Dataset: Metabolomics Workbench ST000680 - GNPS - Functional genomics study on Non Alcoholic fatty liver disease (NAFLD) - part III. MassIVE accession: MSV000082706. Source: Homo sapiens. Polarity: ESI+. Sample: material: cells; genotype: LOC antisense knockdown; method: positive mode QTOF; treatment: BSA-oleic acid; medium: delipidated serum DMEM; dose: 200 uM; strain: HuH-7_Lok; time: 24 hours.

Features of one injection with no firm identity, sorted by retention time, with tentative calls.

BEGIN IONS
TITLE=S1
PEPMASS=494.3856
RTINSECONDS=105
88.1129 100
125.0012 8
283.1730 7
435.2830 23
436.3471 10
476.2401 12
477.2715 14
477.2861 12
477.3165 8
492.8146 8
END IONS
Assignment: Low-mass fragments fit 88.1129 C5H14N+.

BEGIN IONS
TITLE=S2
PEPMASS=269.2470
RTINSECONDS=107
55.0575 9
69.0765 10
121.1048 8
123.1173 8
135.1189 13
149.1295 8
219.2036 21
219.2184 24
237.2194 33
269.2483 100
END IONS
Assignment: C17H33O2+; most likely C17H32O2 as [M+H]+. No structure assigned.

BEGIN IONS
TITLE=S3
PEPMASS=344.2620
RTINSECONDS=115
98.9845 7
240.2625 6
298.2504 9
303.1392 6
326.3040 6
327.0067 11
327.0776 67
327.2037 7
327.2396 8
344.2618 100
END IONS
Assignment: Tentative composition C19H38NO2S+.

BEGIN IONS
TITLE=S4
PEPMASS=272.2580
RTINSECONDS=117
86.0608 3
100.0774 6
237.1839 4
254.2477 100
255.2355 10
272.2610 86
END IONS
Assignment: Candidate ion formulas, none certain: C16H34NO2+ (38% of fragment height). Top candidate: [M+H]+ of C16H33NO2. Mass differences fit H2O to 254.2477.

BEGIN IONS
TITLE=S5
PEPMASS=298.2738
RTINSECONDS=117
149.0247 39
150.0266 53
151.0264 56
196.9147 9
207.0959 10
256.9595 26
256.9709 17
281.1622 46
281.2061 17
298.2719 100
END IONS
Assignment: Tentative composition C18H36NO2+.

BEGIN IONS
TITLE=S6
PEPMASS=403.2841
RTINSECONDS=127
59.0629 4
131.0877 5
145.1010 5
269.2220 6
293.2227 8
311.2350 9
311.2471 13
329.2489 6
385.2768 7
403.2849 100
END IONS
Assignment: Tentative composition C25H39O4+.

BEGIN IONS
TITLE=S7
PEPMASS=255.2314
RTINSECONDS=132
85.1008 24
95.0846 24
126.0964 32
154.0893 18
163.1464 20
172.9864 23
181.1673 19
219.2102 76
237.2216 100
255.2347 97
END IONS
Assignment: Mass differences fit 2 H2O to 219.2102. Low-mass fragments fit 85.1008 C6H13+.

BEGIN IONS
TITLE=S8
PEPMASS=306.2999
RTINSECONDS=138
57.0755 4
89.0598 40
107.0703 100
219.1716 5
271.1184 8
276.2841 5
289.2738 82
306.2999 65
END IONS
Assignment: Mass differences fit NH3 to 289.2738. Low-mass fragments fit 107.0703 C4H11O3+, 89.0598 C4H9O2+. Commonly read as 89.0598 (polyethylene glycol unit), though other structures fit.

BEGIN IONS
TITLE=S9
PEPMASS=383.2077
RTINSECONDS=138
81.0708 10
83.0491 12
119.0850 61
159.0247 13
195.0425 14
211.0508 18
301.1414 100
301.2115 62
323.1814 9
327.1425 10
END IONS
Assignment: Low-mass fragments fit 119.0850 C9H11+, 81.0708 C6H9+.

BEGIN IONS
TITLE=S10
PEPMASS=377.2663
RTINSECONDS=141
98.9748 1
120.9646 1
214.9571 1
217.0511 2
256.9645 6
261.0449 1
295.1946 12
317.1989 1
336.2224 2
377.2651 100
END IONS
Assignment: The ion is C21H38NaO4+. This ion alone may not settle the call.

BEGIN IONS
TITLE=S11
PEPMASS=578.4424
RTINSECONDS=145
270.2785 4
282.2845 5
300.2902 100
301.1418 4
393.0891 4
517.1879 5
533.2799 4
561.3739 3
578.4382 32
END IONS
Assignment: Candidate ion formulas, none certain: C34H60NO6+ (51% of fragment height).

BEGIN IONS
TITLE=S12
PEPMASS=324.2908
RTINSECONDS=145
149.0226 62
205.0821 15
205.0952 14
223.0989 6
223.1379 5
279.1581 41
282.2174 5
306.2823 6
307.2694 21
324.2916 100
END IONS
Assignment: Tentative composition C20H38NO2+. The call may need more than this one scan.

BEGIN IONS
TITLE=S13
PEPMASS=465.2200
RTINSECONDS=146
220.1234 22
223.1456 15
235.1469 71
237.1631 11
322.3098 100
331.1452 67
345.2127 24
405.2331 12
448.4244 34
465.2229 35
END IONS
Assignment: No confident match or formula.

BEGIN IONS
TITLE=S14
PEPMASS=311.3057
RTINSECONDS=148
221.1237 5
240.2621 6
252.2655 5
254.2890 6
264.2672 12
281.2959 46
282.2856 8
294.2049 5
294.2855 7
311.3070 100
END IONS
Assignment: The ion is C19H39N2O+. This scan alone may not settle the call. (p = 0.92).
Assigned peaks: 264.2672: C18H34N+ loss of CH5NO; 281.2959: C18H37N2+ loss of CH2O; 311.3070: C19H39N2O+ precursor

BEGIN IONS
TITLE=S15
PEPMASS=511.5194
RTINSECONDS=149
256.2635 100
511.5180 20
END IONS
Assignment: Tentative composition C32H67N2O2+. (p = 0.65).
Assigned peaks: 256.2635: C16H34NO+; 511.5180: C32H67N2O2+ precursor
